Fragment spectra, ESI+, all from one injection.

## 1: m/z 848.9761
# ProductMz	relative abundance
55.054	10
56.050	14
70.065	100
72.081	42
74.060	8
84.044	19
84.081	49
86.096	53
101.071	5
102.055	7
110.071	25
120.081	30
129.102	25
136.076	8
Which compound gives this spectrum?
Low-mass fragments fit 136.076 C8H10NO+, 129.102 C6H13N2O+, 120.081 C8H10N+, 110.071 C5H8N3+, 102.055 C4H8NO2+, 101.071 C4H9N2O+, 86.096 C5H12N+, 84.081 C5H10N+, 84.044 C4H6NO+, 74.060 C3H8NO+, 72.081 C4H10N+, 70.065 C4H8N+, 56.050 C3H6N+, 55.054 C4H7+. Often a marker: 120.081 (phenylalanine immonium), 110.071 (histidine immonium), 86.096 (leucine or isoleucine immonium); isomers are possible. No formula scored well. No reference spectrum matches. Observed at 5.1 min.

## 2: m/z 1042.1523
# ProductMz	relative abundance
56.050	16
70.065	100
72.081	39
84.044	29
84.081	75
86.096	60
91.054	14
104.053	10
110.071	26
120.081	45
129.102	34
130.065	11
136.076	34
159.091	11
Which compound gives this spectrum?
Low-mass fragments fit 159.091 C10H11N2+, 136.076 C8H10NO+, 130.065 C9H8N+, 129.102 C6H13N2O+, 120.081 C8H10N+, 110.071 C5H8N3+, 91.054 C7H7+, 86.096 C5H12N+, 84.081 C5H10N+, 84.044 C4H6NO+, 72.081 C4H10N+, 70.065 C4H8N+, 56.050 C3H6N+. Often a marker: 136.076 (tyrosine immonium), 120.081 (phenylalanine immonium), 110.071 (histidine immonium); isomers are possible. No formula scored well. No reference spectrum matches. Observed at 5.1 min.

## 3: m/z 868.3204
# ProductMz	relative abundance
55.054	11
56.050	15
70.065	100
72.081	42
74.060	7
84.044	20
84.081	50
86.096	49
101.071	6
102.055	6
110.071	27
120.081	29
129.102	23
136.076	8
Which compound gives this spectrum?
Low-mass fragments fit 136.076 C8H10NO+, 129.102 C6H13N2O+, 120.081 C8H10N+, 110.071 C5H8N3+, 102.055 C4H8NO2+, 101.071 C4H9N2O+, 86.096 C5H12N+, 84.081 C5H10N+, 84.044 C4H6NO+, 74.060 C3H8NO+, 72.081 C4H10N+, 70.065 C4H8N+, 56.050 C3H6N+, 55.054 C4H7+. Often a marker: 120.081 (phenylalanine immonium), 110.071 (histidine immonium), 86.096 (leucine or isoleucine immonium); isomers are possible. No formula scored well. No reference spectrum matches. Observed at 5.1 min.

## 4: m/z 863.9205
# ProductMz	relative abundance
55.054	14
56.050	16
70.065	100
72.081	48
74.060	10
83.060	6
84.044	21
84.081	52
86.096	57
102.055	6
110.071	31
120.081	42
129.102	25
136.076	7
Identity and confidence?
Low-mass fragments fit 136.076 C8H10NO+, 129.102 C6H13N2O+, 120.081 C8H10N+, 110.071 C5H8N3+, 102.055 C4H8NO2+, 86.096 C5H12N+, 84.081 C5H10N+, 84.044 C4H6NO+, 83.060 C4H7N2+, 74.060 C3H8NO+, 72.081 C4H10N+, 70.065 C4H8N+, 56.050 C3H6N+, 55.054 C4H7+. Often a marker: 120.081 (phenylalanine immonium), 110.071 (histidine immonium), 86.096 (leucine or isoleucine immonium); isomers are possible. No formula scored well. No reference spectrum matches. Observed at 5.1 min.

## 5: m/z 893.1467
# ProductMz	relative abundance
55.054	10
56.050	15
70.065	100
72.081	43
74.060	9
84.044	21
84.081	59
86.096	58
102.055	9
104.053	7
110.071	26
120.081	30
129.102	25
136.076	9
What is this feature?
Low-mass fragments fit 136.076 C8H10NO+, 129.102 C6H13N2O+, 120.081 C8H10N+, 110.071 C5H8N3+, 102.055 C4H8NO2+, 86.096 C5H12N+, 84.081 C5H10N+, 84.044 C4H6NO+, 74.060 C3H8NO+, 72.081 C4H10N+, 70.065 C4H8N+, 56.050 C3H6N+, 55.054 C4H7+. Often a marker: 120.081 (phenylalanine immonium), 110.071 (histidine immonium), 86.096 (leucine or isoleucine immonium); isomers are possible. No formula scored well. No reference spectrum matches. Observed at 5.1 min.

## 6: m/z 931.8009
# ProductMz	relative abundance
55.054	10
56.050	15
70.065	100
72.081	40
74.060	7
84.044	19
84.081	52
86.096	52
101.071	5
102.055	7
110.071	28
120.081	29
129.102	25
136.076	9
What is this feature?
Low-mass fragments fit 136.076 C8H10NO+, 129.102 C6H13N2O+, 120.081 C8H10N+, 110.071 C5H8N3+, 102.055 C4H8NO2+, 101.071 C4H9N2O+, 86.096 C5H12N+, 84.081 C5H10N+, 84.044 C4H6NO+, 74.060 C3H8NO+, 72.081 C4H10N+, 70.065 C4H8N+, 56.050 C3H6N+, 55.054 C4H7+. Often a marker: 120.081 (phenylalanine immonium), 110.071 (histidine immonium), 86.096 (leucine or isoleucine immonium); isomers are possible. No formula scored well. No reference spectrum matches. Observed at 5.1 min.

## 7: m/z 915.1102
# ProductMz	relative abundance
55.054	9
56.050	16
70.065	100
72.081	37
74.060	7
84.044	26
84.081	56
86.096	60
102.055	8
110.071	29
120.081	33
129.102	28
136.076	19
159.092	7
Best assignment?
Low-mass fragments fit 159.092 C10H11N2+, 136.076 C8H10NO+, 129.102 C6H13N2O+, 120.081 C8H10N+, 110.071 C5H8N3+, 102.055 C4H8NO2+, 86.096 C5H12N+, 84.081 C5H10N+, 84.044 C4H6NO+, 74.060 C3H8NO+, 72.081 C4H10N+, 70.065 C4H8N+, 56.050 C3H6N+, 55.054 C4H7+. Often a marker: 136.076 (tyrosine immonium), 120.081 (phenylalanine immonium), 110.071 (histidine immonium); isomers are possible. No formula scored well. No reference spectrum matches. Observed at 5.1 min.

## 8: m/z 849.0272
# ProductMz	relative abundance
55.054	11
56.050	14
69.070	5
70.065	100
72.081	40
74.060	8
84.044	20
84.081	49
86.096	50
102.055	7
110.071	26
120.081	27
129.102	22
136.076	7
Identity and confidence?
Low-mass fragments fit 136.076 C8H10NO+, 129.102 C6H13N2O+, 120.081 C8H10N+, 110.071 C5H8N3+, 102.055 C4H8NO2+, 86.096 C5H12N+, 84.081 C5H10N+, 84.044 C4H6NO+, 74.060 C3H8NO+, 72.081 C4H10N+, 70.065 C4H8N+, 69.070 C5H9+, 56.050 C3H6N+, 55.054 C4H7+. Often a marker: 120.081 (phenylalanine immonium), 110.071 (histidine immonium), 86.096 (leucine or isoleucine immonium); isomers are possible. No formula scored well. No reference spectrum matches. Observed at 5.1 min.

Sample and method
Organism: Mus musculus
Mass spectrometer: Q Exactive
Genotype: wild type
Material: liver
Extract: 70% methanol
Data set: BAAT knockout mouse metabolome
Repository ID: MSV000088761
